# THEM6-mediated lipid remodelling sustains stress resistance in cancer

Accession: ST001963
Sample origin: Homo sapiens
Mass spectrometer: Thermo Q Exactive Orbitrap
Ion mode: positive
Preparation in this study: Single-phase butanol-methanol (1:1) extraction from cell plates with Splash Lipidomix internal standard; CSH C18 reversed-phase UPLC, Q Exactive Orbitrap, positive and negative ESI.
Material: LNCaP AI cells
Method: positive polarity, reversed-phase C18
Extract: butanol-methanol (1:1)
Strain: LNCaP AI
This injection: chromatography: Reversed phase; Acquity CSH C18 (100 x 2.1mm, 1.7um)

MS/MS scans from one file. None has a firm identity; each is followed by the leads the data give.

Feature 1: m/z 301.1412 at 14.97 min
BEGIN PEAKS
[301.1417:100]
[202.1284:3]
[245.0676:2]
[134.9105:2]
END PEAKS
Best ion formula, uncertain: C16H22NaO4+.

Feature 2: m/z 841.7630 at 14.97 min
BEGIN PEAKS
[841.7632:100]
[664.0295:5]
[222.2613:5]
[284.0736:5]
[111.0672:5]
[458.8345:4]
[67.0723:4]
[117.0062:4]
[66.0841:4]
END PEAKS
The ion is C53H102NaO5+. Another ion of the same compound would help confirm this.

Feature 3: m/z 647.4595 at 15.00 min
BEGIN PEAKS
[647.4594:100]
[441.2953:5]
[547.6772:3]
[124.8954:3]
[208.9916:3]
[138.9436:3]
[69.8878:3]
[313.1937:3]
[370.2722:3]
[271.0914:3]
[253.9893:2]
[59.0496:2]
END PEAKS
Best ion formula, uncertain: C42H64O3P+. This scan alone may not settle the call.

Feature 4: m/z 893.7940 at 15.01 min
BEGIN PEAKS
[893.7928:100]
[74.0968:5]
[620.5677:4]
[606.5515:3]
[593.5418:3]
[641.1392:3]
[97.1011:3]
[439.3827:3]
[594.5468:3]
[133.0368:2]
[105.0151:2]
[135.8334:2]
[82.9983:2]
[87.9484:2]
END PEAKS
The ion is C57H106NaO5+. Another ion of the same compound would help confirm this.

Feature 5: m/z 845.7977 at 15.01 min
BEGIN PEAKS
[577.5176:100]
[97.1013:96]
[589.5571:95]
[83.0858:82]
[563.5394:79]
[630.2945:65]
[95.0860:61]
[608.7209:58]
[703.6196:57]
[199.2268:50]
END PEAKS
Best ion formula, uncertain: C55H105O5+.
Fragment ions: 83.0858 C6H11+; 95.0860 C7H11+; 97.1013 C7H13+; 563.5394 C37H71O3+; 577.5176 C37H69O4+; 589.5571 C39H73O3+

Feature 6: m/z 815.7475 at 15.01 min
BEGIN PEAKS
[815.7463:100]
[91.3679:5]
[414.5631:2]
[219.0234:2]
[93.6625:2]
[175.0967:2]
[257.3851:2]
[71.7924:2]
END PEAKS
The ion is C51H100NaO5+. Another ion of the same compound would help confirm this.

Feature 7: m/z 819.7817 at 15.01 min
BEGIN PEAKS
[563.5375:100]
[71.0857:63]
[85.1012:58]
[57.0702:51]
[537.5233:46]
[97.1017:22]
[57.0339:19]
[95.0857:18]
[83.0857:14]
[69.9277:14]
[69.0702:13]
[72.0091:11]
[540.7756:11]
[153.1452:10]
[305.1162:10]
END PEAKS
Best ion formula, uncertain: C53H103O5+.
Fragment ions: 57.0339 C3H5O+; 57.0702 C4H9+; 69.0702 C5H9+; 71.0857 C5H11+; 83.0857 C6H11+; 85.1012 C6H13+; 95.0857 C7H11+; 97.1017 C7H13+; 537.5233 C35H69O3+

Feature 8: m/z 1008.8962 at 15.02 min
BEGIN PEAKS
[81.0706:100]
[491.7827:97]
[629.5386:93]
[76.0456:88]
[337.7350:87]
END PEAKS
The ion is C65H118NO6+. Some main peaks are unassigned, so the spectrum may be mixed.

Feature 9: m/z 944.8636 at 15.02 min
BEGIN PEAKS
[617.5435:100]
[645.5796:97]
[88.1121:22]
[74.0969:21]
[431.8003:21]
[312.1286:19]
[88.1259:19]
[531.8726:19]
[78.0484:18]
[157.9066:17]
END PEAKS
The ion is C60H114NO6+.

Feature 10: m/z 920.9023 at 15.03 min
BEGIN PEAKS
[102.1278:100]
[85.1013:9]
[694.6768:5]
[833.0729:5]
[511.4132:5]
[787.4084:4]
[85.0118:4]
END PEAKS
Fragments with one fitting formula: 102.1278 C6H16N+, 85.1013 C6H13+. Formula: undetermined. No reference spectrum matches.

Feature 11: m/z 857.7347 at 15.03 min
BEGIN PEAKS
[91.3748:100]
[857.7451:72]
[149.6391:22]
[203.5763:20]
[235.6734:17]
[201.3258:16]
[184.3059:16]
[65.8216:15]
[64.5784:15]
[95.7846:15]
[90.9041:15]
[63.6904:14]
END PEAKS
Best ion formula, uncertain: C53H102KO5+. Another ion of the same compound would help confirm this. Some main peaks are unassigned, so the spectrum may be mixed.

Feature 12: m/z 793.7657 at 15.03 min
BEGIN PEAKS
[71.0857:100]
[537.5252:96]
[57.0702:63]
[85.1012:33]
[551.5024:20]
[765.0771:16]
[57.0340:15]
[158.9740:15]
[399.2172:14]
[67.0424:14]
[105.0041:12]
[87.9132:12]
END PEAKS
Likely formula C51H100O5 ([M+H]+, ion C51H101O5+). Class: Glycerolipids.
Fragment ions: 57.0340 C3H5O+; 57.0702 C4H9+; 71.0857 C5H11+; 85.1012 C6H13+; 537.5252 C35H69O3+; 551.5024 C35H67O4+

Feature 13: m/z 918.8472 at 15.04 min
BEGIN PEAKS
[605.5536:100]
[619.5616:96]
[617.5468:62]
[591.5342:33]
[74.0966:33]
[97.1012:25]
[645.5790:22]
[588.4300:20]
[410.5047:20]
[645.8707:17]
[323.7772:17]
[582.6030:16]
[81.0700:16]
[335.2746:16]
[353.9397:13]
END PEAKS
The ion is C58H112NO6+.

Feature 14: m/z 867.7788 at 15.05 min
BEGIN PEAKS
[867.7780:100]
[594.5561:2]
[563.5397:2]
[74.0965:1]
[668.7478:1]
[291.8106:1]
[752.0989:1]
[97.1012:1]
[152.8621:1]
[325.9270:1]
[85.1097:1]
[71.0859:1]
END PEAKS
The ion is C55H104NaO5+. Another ion of the same compound would help confirm this.

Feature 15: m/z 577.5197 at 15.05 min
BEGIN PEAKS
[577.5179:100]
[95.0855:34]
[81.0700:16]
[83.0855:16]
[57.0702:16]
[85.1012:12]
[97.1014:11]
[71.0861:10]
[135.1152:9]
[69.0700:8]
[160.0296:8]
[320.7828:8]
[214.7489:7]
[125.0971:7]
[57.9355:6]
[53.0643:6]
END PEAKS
Best ion formula, uncertain: C37H69O4+.
Fragment ions: 57.0702 C4H9+; 69.0700 C5H9+; 71.0861 C5H11+; 81.0700 C6H9+; 83.0855 C6H11+; 85.1012 C6H13+; 95.0855 C7H11+; 97.1014 C7H13+; 125.0971 C8H13O+; 577.5179 C37H69O4+ precursor

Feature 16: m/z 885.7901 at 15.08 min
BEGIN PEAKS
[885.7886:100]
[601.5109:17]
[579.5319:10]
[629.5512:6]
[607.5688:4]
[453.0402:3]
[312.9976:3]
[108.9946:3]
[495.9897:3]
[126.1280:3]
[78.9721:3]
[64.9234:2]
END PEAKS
The ion is C55H106NaO6+. Another ion of the same compound would help confirm this.

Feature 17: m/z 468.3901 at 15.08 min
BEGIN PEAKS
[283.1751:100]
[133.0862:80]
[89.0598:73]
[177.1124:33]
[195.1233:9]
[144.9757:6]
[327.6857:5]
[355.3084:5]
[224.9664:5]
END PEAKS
Likely formula C24H50O7 ([M+NH4]+, ion C24H54NO7+). Class: Organooxygen compounds.
Fragment ions: 195.1233 C8H19O5+; 283.1751 C12H27O7+
Structure candidates for C24H50O7 [M+NH4]+, most likely first: Hexaethylene glycol monododecyl ether, CCCCCCCCCCCCOCCOCCOCCOCCOCCOCCO: 0.38; CCCCCCCCCCC(C)OCCOCCOCCOCCOCCOCCO (in silico): 0.05; not listed: 0.57

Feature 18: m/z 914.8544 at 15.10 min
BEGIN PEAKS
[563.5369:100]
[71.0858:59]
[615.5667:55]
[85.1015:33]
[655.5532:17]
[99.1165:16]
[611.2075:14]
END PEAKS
The ion is C59H112NO5+. Another ion of the same compound would help confirm this.

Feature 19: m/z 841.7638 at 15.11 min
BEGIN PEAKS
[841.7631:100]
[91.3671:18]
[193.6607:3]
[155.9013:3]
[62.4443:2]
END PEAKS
Best ion formula, uncertain: C53H102NaO5+. Another ion of the same compound would help confirm this.
